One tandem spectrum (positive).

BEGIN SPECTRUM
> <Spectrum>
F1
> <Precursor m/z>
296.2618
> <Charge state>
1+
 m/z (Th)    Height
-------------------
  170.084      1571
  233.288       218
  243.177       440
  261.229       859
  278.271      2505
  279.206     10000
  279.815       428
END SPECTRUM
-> Composition C18H34NO2+; not identified further. This scan alone may not settle the call. Much of the strong signal is not assigned to this ion. Retention 927 s.

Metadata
Organism: Mus musculus
MS platform: LTQ Orbitrap Velos
Preparation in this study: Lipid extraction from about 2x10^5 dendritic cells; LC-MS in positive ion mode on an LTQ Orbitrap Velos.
This injection: material: dendritic cells; time: 8 h; method: lipidomics, positive mode, LTQ Orbitrap Velos; treatment: mock inoculum
Study: Mouse dendritic cell lipidome response to wild-type West Nile virus (WNV-NY)
Repository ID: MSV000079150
